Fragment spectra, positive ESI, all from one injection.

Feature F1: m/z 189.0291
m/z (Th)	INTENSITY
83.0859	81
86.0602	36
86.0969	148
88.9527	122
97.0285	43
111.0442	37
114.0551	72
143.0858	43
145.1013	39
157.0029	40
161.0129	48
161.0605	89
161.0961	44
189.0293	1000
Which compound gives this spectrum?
By mass alone: 114.0551 C5H8NO2+, 111.0442 C6H7O2+, 97.0285 C5H5O2+. Observed at 1.1 min.

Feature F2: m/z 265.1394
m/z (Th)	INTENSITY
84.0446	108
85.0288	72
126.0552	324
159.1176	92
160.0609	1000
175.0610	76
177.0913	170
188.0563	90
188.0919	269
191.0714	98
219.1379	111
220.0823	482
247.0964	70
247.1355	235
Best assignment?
By mass alone: 160.0609 C6H10NO4+, 159.1176 C12H15+, 85.0288 C4H5O2+, 84.0446 C4H6NO+. Observed at 1.1 min.

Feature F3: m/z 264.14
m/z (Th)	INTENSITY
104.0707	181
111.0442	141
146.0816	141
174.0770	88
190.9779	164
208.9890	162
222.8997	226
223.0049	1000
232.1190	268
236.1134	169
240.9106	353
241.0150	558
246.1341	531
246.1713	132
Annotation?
By mass alone: 146.0816 C6H12NO3+. Observed at 1.1 min.

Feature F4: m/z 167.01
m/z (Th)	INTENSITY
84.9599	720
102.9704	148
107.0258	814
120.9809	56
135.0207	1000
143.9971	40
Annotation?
Probably not a sample metabolite as such: calcium adduct ion, CaC2H9NO5+. Observed at 1.1 min.

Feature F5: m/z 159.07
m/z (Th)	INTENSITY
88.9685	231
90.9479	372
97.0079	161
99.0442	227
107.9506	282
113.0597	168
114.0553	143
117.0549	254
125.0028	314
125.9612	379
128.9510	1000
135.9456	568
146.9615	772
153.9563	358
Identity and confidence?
Likely inorganic or metal-containing ion. A better scan would help confirm this. Observed at 1.1 min.

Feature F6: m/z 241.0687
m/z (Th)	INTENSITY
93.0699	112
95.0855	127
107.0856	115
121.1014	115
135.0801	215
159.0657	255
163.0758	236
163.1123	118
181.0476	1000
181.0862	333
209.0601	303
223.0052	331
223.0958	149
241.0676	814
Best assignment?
By mass alone: 95.0855 C7H11+, 93.0699 C7H9+. Observed at 1.2 min.

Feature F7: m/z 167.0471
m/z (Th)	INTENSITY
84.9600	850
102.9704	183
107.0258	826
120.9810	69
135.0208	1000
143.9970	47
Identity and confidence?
No confident match or formula. Observed at 1.2 min.

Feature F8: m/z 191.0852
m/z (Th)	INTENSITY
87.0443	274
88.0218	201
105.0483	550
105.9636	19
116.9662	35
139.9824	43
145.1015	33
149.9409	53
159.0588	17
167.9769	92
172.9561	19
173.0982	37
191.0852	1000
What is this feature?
By mass alone: 87.0443 C4H7O2+. Observed at 1.4 min.

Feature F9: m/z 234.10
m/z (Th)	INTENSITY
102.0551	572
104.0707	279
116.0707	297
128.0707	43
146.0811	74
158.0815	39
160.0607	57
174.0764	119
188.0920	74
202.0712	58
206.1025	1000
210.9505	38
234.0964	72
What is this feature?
By mass alone: 116.0707 C5H10NO2+, 104.0707 C4H10NO2+, 102.0551 C4H8NO2+. Observed at 1.5 min.

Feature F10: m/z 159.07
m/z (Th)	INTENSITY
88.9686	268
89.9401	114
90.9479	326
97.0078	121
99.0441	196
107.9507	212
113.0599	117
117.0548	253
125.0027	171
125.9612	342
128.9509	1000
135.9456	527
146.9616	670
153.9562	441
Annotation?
Likely inorganic or metal-containing ion. A better scan would help confirm this. Observed at 1.7 min.

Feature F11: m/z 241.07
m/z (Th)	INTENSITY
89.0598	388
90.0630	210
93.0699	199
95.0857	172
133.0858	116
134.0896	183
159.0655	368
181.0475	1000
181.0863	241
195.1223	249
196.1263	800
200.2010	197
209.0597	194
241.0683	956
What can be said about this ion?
By mass alone: 159.0655 C7H11O4+, 95.0857 C7H11+, 93.0699 C7H9+, 89.0598 C4H9O2+. Possible markers: 89.0598 (polyethylene glycol unit). Observed at 1.7 min.

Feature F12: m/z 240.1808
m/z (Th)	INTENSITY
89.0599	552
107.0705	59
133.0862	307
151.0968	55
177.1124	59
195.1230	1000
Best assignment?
By mass alone: 151.0968 C6H15O4+, 107.0705 C4H11O3+. Observed at 1.8 min.

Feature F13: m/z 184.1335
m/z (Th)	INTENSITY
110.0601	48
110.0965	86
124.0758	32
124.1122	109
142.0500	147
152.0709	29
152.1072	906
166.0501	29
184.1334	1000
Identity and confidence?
By mass alone: 152.1072 C9H14NO+, 124.1122 C8H14N+, 110.0965 C7H12N+, 110.0601 C6H8NO+. Observed at 1.8 min.

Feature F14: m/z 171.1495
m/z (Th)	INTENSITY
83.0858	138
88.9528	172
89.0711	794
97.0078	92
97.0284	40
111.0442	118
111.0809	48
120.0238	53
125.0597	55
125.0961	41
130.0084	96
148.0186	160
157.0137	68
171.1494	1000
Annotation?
By mass alone: 125.0961 C8H13O+, 111.0809 C7H11O+, 89.0711 C3H9N2O+, 83.0858 C6H11+. Observed at 1.8 min.

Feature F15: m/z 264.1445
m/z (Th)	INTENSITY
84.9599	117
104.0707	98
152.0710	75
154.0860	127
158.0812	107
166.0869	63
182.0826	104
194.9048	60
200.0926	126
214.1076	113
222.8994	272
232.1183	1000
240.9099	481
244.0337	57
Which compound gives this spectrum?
By mass alone: 104.0707 C4H10NO2+. Observed at 1.9 min.

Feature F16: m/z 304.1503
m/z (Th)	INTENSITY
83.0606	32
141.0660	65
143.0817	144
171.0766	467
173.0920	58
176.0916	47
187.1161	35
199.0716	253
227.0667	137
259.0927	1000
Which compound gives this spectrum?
By mass alone: 173.0920 C7H13N2O3+, 171.0766 C7H11N2O3+, 143.0817 C6H11N2O2+, 141.0660 C6H9N2O2+. Observed at 2.0 min.

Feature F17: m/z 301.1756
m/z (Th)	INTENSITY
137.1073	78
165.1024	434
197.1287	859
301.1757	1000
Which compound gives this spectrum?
By mass alone: 165.1024 C9H13N2O+, 137.1073 C8H13N2+. Observed at 2.0 min.

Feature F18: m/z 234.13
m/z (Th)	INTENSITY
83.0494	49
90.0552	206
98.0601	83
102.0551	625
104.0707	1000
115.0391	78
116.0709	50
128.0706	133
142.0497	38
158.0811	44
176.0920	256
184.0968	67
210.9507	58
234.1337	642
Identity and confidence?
No confident match or formula. Observed at 2.0 min.

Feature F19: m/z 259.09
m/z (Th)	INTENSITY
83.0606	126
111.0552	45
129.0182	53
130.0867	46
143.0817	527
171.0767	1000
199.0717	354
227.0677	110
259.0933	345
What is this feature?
By mass alone: 143.0817 C6H11N2O2+, 83.0606 C4H7N2+. Observed at 2.1 min.

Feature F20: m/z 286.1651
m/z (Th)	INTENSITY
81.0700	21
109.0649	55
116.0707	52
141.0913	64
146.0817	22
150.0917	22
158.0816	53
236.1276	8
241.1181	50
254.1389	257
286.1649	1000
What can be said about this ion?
By mass alone: 158.0816 C7H12NO3+, 150.0917 C9H12NO+, 146.0817 C6H12NO3+, 141.0913 C8H13O2+, 116.0707 C5H10NO2+, 109.0649 C7H9O+, 81.0700 C6H9+. Observed at 2.1 min.

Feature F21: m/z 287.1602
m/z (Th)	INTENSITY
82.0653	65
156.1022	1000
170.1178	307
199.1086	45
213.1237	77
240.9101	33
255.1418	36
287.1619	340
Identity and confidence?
By mass alone: 170.1178 C9H16NO2+, 156.1022 C8H14NO2+, 82.0653 C5H8N+. Observed at 2.2 min.

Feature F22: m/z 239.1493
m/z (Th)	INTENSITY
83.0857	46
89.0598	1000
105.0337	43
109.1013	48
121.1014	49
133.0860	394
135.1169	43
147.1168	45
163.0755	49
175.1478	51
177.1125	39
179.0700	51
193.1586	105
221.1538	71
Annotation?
By mass alone: 133.0860 C6H13O3+, 89.0598 C4H9O2+. Possible markers: 133.0860 (polyethylene glycol unit), 89.0598 (polyethylene glycol unit). Observed at 2.3 min.

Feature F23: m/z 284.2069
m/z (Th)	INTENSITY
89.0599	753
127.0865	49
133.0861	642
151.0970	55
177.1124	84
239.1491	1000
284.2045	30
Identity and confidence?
Unknown. Observed at 2.3 min.

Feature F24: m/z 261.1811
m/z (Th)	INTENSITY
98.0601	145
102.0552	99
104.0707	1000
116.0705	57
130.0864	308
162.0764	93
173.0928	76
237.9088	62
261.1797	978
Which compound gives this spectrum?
By mass alone: 173.0928 C7H13N2O3+, 130.0864 C6H12NO2+, 116.0705 C5H10NO2+, 104.0707 C4H10NO2+, 102.0552 C4H8NO2+, 98.0601 C5H8NO+. Observed at 2.3 min.

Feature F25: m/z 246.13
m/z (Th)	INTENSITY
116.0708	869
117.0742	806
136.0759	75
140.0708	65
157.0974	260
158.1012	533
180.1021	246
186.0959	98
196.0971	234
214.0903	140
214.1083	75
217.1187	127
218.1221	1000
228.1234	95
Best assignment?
Unknown. Observed at 2.3 min.

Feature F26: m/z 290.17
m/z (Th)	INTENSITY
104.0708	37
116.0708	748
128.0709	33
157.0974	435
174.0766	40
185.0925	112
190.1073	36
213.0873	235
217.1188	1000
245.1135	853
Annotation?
By mass alone: 157.0974 C7H13N2O2+, 116.0708 C5H10NO2+. Observed at 2.3 min.

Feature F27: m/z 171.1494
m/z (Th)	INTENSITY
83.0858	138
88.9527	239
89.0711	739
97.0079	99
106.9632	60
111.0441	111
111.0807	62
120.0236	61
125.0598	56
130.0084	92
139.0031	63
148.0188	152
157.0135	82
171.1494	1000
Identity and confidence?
By mass alone: 111.0807 C7H11O+, 89.0711 C3H9N2O+, 83.0858 C6H11+. Observed at 2.3 min.

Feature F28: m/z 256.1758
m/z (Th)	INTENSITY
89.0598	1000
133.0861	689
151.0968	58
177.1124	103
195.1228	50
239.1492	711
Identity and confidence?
By mass alone: 151.0968 C6H15O4+. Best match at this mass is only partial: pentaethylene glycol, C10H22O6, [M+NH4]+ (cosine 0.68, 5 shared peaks). Observed at 2.4 min.

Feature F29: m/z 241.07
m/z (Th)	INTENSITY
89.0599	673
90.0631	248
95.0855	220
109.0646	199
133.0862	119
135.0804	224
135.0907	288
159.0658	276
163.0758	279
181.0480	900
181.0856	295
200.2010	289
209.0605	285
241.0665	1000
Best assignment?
By mass alone: 133.0862 C6H13O3+, 95.0855 C7H11+, 89.0599 C4H9O2+. Possible markers: 89.0599 (polyethylene glycol unit). Observed at 2.4 min.

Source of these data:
Source given for the study: environmental samples
MS platform: Q Exactive
Extract: solid-phase extraction (PPL)
Setting: coral reef, Moorea
Material: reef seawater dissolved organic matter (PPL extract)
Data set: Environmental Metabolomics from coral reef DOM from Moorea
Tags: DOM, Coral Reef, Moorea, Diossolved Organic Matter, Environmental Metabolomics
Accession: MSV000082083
